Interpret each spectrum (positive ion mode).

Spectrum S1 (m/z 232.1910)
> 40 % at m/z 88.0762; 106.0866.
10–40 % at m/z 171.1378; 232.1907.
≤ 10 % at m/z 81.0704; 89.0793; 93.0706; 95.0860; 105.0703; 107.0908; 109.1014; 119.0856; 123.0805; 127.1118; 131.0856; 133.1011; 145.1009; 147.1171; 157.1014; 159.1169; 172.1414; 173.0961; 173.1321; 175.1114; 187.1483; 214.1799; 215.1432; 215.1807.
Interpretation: [M+H]+ of C12H25NO3, probably N,N-bis(2-hydroxyethyl)octanamide, CCCCCCCC(=O)N(CCO)CCO. Estimated probability 0.77. Eluted at 3.3 min.
Fragment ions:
  232.1907 C12H26NO3+ (precursor)
  214.1799 C12H24NO2+
  171.1378 C10H19O2+
  106.0866 C4H12NO2+ (*N(CCO)CCO)
  88.0762 C4H10NO+
Ranked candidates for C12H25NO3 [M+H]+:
  N,N-bis(2-hydroxyethyl)octanamide, CCCCCCCC(=O)N(CCO)CCO, p=0.77
  something else, p=0.23

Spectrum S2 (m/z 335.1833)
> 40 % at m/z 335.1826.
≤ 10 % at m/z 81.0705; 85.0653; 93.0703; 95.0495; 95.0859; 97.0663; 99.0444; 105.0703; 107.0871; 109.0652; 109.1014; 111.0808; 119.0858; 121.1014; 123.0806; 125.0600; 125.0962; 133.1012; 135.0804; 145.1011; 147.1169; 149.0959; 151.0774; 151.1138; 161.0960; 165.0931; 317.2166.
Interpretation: Best ion formula, uncertain: C17H28NaO5+. This ion alone may not settle the call. Estimated probability 0.70. Eluted at 3.4 min.
Fragment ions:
  335.1826 C17H28NaO5+ (precursor)
  161.0960 C11H13O+
  149.0959 C10H13O+
  147.1169 C11H15+
  145.1011 C11H13+
  133.1012 C10H13+
  125.0600 C7H9O2+
  121.1014 C9H13+
  119.0858 C9H11+
  111.0808 C7H11O+
  109.1014 C8H13+
  109.0652 C7H9O+
  105.0703 C8H9+
  99.0444 C5H7O2+
  95.0859 C7H11+
  95.0495 C6H7O+
  93.0703 C7H9+
  85.0653 C5H9O+
  81.0705 C6H9+

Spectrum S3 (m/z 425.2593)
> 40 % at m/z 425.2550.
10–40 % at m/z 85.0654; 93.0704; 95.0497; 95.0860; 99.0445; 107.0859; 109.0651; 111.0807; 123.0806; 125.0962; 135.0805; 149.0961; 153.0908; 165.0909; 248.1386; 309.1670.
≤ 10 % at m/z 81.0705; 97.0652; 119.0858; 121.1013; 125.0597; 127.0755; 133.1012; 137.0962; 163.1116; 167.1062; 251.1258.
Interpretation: By mass alone: 163.1116 C11H15O+, 149.0961 C10H13O+, 137.0962 C9H13O+, 133.1012 C10H13+, 127.0755 C7H11O2+, 125.0597 C7H9O2+, 121.1013 C9H13+, 119.0858 C9H11+, 111.0807 C7H11O+, 109.0651 C7H9O+, 107.0859 C8H11+, 99.0445 C5H7O2+, 97.0652 C6H9O+, 95.0860 C7H11+, 95.0497 C6H7O+, 93.0704 C7H9+, 85.0654 C5H9O+, 81.0705 C6H9+. No formula scored well. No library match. Eluted at 3.1 min.

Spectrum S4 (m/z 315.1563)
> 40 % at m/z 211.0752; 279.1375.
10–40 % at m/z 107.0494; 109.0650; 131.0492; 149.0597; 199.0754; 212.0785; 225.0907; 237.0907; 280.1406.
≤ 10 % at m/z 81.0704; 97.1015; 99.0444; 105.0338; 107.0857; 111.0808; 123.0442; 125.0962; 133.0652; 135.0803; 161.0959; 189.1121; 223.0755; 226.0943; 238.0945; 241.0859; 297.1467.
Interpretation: By mass alone: 123.0442 C7H7O2+, 111.0808 C7H11O+, 109.0650 C7H9O+, 107.0494 C7H7O+, 99.0444 C5H7O2+, 81.0704 C6H9+. No formula scored well. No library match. Eluted at 3.1 min.

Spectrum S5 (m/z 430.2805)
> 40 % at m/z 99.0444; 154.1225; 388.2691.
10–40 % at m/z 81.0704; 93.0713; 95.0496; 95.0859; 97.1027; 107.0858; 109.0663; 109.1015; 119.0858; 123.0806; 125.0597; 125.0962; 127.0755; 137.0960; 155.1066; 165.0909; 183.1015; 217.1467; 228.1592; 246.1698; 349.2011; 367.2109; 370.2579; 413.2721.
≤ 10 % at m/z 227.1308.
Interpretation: Best ion formula, uncertain: C22H40NO7+. The call may need more than this one scan. Estimated probability 0.69. Eluted at 3.3 min.
Fragment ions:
  388.2691 C20H38NO6+
  370.2579 C20H36NO5+
  367.2109 C20H31O6+
  349.2011 C20H29O5+
  246.1698 C12H24NO4+
  228.1592 C12H22NO3+
  217.1467 C14H19NO+•
  183.1015 C10H15O3+
  165.0909 C10H13O2+
  155.1066 C9H15O2+
  154.1225 C9H16NO+
  137.0960 C9H13O+
  127.0755 C7H11O2+
  125.0597 C7H9O2+
  119.0858 C9H11+
  109.1015 C8H13+
  107.0858 C8H11+
  99.0444 C5H7O2+
  95.0859 C7H11+
  95.0496 C6H7O+
  81.0704 C6H9+

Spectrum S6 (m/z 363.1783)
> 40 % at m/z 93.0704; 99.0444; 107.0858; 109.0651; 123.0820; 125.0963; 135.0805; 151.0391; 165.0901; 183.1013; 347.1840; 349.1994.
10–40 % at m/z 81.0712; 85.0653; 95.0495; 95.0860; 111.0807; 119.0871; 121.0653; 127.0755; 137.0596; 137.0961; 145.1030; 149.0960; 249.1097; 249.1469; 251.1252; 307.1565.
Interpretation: Best ion formula, uncertain: C18H28NaO6+. This ion alone may not settle the call. Estimated probability 0.88. Eluted at 3.2 min.
Fragment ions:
  251.1252 C12H20NaO4+
  249.1469 C13H22NaO3+
  249.1097 C12H18NaO4+
  183.1013 C10H15O3+
  151.0391 C8H7O3+
  149.0960 C10H13O+
  137.0961 C9H13O+
  137.0596 C8H9O2+
  127.0755 C7H11O2+
  121.0653 C8H9O+
  111.0807 C7H11O+
  109.0651 C7H9O+
  107.0858 C8H11+
  99.0444 C5H7O2+
  95.0860 C7H11+
  95.0495 C6H7O+
  93.0704 C7H9+
  85.0653 C5H9O+

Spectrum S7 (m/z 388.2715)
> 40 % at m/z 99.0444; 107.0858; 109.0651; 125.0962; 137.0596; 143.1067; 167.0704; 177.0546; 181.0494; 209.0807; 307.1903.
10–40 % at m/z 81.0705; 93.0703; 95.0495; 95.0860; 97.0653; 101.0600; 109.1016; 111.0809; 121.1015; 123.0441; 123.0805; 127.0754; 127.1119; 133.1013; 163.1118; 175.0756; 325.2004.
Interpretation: By mass alone: 163.1118 C11H15O+, 143.1067 C8H15O2+, 133.1013 C10H13+, 127.1119 C8H15O+, 127.0754 C7H11O2+, 123.0441 C7H7O2+, 121.1015 C9H13+, 111.0809 C7H11O+, 109.1016 C8H13+, 109.0651 C7H9O+, 107.0858 C8H11+, 101.0600 C5H9O2+, 99.0444 C5H7O2+, 97.0653 C6H9O+, 95.0860 C7H11+, 95.0495 C6H7O+, 93.0703 C7H9+, 81.0705 C6H9+. No formula scored well. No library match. Eluted at 3.4 min.

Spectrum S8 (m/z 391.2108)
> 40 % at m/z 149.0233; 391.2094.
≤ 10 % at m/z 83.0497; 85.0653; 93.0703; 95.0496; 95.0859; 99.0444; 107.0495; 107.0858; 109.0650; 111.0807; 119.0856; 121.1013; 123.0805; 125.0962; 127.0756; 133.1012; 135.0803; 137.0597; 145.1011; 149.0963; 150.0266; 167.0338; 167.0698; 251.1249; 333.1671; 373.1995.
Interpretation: Candidate ion formulas, none certain: C22H31O6+ (score 0.84, explains 80%). Assuming C22H31O6+: assigned ions: 167.0698 C9H11O3+, 167.0338 C8H7O4+, 149.0963 C10H13O+, 149.0233 C8H5O3+, 145.1011 C11H13+, 137.0597 C8H9O2+, 133.1012 C10H13+, 127.0756 C7H11O2+, 121.1013 C9H13+, 119.0856 C9H11+, 111.0807 C7H11O+, 109.0650 C7H9O+, 107.0858 C8H11+, 107.0495 C7H7O+, 99.0444 C5H7O2+, 95.0859 C7H11+, 95.0496 C6H7O+, 93.0703 C7H9+, 85.0653 C5H9O+, 83.0497 C5H7O+. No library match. Eluted at 3.3 min.

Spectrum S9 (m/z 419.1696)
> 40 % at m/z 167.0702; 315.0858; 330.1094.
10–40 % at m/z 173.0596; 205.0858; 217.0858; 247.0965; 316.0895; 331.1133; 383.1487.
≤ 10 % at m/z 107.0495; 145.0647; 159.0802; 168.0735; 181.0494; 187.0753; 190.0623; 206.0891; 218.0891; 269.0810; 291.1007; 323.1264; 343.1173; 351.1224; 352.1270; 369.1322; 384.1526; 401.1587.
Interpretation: Likely syringaresinol, COc1cc(C2OCC3C(c4cc(OC)c(O)c(OC)c4)OCC23)cc(OC)c1O or a close isomer (C22H26O8, [M+H]+). Estimated probability 0.80. Eluted at 3.3 min.
Fragment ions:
  401.1587 C22H25O7+
  383.1487 C22H23O6+
  369.1322 C21H21O6+
  351.1224 C21H19O5+
  343.1173 C19H19O6+
  330.1094 C18H18O6+•
  315.0858 C17H15O6+
  291.1007 C19H15O3+
  269.0810 C16H13O4+
  247.0965 C14H15O4+
  217.0858 C13H13O3+
  205.0858 C12H13O3+
  187.0753 C12H11O2+
  181.0494 C9H9O4+
  173.0596 C11H9O2+
  167.0702 C9H11O3+
  159.0802 C11H11O+
  145.0647 C10H9O+
  107.0495 C7H7O+
Ranked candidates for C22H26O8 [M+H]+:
  syringaresinol, COc1cc(C2OCC3C(c4cc(OC)c(O)c(OC)c4)OCC23)cc(OC)c1O, p=0.34
  something else, p=0.66

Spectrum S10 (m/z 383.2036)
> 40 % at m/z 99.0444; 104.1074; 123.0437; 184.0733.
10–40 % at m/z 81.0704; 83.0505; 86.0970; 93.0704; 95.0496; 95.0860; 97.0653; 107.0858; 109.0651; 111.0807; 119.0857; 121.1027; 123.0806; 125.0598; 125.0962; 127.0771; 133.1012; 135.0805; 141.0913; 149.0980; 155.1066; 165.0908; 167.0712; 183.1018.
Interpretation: By mass alone: 155.1066 C9H15O2+, 141.0913 C8H13O2+, 133.1012 C10H13+, 125.0598 C7H9O2+, 119.0857 C9H11+, 111.0807 C7H11O+, 109.0651 C7H9O+, 107.0858 C8H11+, 104.1074 C5H14NO+, 99.0444 C5H7O2+, 97.0653 C6H9O+, 95.0860 C7H11+, 95.0496 C6H7O+, 93.0704 C7H9+, 86.0970 C5H12N+, 81.0704 C6H9+. Commonly read as 104.1074 (choline), though other structures fit. No formula scored well. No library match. Eluted at 3.2 min.

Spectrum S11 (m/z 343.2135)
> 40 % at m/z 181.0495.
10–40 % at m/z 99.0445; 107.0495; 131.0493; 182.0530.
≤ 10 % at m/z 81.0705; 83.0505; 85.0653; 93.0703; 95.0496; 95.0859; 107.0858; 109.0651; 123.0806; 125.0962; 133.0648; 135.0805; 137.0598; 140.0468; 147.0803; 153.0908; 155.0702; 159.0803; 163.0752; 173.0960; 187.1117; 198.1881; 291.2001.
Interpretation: By mass alone: 109.0651 C7H9O+, 107.0858 C8H11+, 107.0495 C7H7O+, 99.0445 C5H7O2+, 95.0859 C7H11+, 95.0496 C6H7O+, 93.0703 C7H9+, 81.0705 C6H9+. No formula scored well. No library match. Eluted at 3.3 min.

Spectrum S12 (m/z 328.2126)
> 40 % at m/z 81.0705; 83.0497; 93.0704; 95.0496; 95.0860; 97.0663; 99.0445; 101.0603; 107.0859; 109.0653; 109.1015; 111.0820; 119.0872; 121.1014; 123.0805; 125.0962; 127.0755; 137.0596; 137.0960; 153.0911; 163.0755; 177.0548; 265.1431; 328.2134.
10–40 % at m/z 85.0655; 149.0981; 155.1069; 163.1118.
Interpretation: Best ion formula, uncertain: C17H30NO5+. This ion alone may not settle the call. Estimated probability 0.66. Eluted at 3.2 min.
Fragment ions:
  328.2134 C17H30NO5+ (precursor)
  265.1431 C15H21O4+
  177.0548 C10H9O3+
  163.1118 C11H15O+
  163.0755 C10H11O2+
  155.1069 C9H15O2+
  153.0911 C9H13O2+
  137.0960 C9H13O+
  137.0596 C8H9O2+
  127.0755 C7H11O2+
  121.1014 C9H13+
  109.1015 C8H13+
  109.0653 C7H9O+
  107.0859 C8H11+
  101.0603 C5H9O2+
  99.0445 C5H7O2+
  95.0860 C7H11+
  95.0496 C6H7O+
  93.0704 C7H9+
  85.0655 C5H9O+
  83.0497 C5H7O+
  81.0705 C6H9+

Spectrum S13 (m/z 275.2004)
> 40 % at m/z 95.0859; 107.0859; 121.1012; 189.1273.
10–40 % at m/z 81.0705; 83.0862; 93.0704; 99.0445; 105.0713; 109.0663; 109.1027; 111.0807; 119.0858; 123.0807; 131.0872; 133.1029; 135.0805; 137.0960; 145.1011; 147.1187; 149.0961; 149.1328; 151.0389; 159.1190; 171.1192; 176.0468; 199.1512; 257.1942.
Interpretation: By mass alone: 149.1328 C11H17+, 149.0961 C10H13O+, 145.1011 C11H13+, 137.0960 C9H13O+, 121.1012 C9H13+, 119.0858 C9H11+, 111.0807 C7H11O+, 107.0859 C8H11+, 99.0445 C5H7O2+, 95.0859 C7H11+, 93.0704 C7H9+, 81.0705 C6H9+. Candidate ion formulas, none certain: C18H27O2+ (score 0.31, explains 67%). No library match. Eluted at 3.3 min.

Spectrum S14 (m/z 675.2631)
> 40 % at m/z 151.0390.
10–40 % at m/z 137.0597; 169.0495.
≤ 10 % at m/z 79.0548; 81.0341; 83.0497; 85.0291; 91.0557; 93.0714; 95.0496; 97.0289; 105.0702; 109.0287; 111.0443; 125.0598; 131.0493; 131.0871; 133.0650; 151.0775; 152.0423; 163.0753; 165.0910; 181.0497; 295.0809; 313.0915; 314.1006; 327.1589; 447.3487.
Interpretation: Tentatively COc1cc(CC(CO)C(CO)Cc2ccc(OC3OC(COC(=O)c4ccc(O)c(OC)c4)C(O)C(O)C3O)c(OC)c2)ccc1O or a related isomer (C34H42O14, [M+H]+). Class: Lignan glycosides. Estimated probability 0.52. Eluted at 3.2 min.
Fragment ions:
  313.0915 C14H17O8+
  169.0495 C8H9O4+
  163.0753 C10H11O2+
  151.0390 C8H7O3+
  137.0597 C8H9O2+
Ranked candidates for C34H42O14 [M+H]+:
  COc1cc(CC(CO)C(CO)Cc2ccc(OC3OC(COC(=O)c4ccc(O)c(OC)c4)C(O)C(O)C3O)c(OC)c2)ccc1O, p=0.41
  something else, p=0.59

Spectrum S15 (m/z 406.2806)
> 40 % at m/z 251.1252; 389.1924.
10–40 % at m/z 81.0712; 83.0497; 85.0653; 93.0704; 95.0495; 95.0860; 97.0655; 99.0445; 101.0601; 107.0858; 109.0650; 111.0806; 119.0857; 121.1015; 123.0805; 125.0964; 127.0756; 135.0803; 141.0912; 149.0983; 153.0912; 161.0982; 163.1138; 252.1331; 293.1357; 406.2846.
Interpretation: By mass alone: 141.0912 C8H13O2+, 127.0756 C7H11O2+, 121.1015 C9H13+, 119.0857 C9H11+, 111.0806 C7H11O+, 109.0650 C7H9O+, 107.0858 C8H11+, 101.0601 C5H9O2+, 99.0445 C5H7O2+, 97.0655 C6H9O+, 95.0860 C7H11+, 95.0495 C6H7O+, 93.0704 C7H9+, 85.0653 C5H9O+, 83.0497 C5H7O+. No formula scored well. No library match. Eluted at 3.3 min.

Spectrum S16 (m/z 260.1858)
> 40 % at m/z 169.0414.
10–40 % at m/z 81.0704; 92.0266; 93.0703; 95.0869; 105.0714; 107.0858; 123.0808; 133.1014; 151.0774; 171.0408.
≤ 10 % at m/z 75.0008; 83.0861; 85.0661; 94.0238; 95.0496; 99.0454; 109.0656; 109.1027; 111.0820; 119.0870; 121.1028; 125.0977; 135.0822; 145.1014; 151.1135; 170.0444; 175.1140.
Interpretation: By mass alone: 83.0861 C6H11+, 81.0704 C6H9+. No formula scored well. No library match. Eluted at 3.2 min.

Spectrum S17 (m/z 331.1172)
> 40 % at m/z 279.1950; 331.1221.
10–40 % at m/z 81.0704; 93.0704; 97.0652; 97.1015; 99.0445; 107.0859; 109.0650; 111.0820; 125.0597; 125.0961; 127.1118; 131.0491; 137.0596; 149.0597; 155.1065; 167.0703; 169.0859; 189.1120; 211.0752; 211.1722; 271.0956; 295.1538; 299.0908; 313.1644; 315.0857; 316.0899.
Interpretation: Neutral losses: CH4O to 299.0908, C2H4O2 to 271.0956. By mass alone: 127.1118 C8H15O+, 125.0597 C7H9O2+, 109.0650 C7H9O+, 107.0859 C8H11+, 99.0445 C5H7O2+, 97.1015 C7H13+, 97.0652 C6H9O+, 93.0704 C7H9+, 81.0704 C6H9+. No formula scored well. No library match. Eluted at 3.3 min.

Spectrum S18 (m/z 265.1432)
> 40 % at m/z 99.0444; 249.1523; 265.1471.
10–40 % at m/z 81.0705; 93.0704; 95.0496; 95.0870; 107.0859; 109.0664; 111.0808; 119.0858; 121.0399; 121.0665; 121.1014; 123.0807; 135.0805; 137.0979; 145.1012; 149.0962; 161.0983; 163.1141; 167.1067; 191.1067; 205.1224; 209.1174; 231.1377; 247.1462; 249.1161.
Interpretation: Neutral losses: C2H4O2 to 205.1224, C6H10O4 to 119.0858. By mass alone: 149.0962 C10H13O+, 145.1012 C11H13+, 121.1014 C9H13+, 119.0858 C9H11+, 111.0808 C7H11O+, 107.0859 C8H11+, 99.0444 C5H7O2+, 95.0496 C6H7O+, 93.0704 C7H9+, 81.0705 C6H9+. No formula scored well. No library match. Eluted at 3.1 min.

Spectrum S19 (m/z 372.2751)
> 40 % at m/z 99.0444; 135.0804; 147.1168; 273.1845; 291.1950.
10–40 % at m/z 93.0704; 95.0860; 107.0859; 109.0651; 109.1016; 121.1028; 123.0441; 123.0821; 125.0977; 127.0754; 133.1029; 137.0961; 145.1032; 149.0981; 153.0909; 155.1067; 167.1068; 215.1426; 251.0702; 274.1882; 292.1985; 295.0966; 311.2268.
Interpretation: C20H38NO5+; most likely C20H34O5 as [M+NH4]+. No structure assigned. Estimated probability 0.82. Eluted at 3.2 min.
Fragment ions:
  291.1950 C18H27O3+
  273.1845 C18H25O2+
  167.1068 C10H15O2+
  155.1067 C9H15O2+
  153.0909 C9H13O2+
  147.1168 C11H15+
  137.0961 C9H13O+
  127.0754 C7H11O2+
  123.0441 C7H7O2+
  109.1016 C8H13+
  109.0651 C7H9O+
  107.0859 C8H11+
  99.0444 C5H7O2+
  95.0860 C7H11+
  93.0704 C7H9+

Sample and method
Organism or sample type: Homo sapiens
MS platform: Q Exactive
Preparation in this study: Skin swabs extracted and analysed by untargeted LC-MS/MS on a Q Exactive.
This injection: material: skin swab
Title: MS Person Group 2
Tags: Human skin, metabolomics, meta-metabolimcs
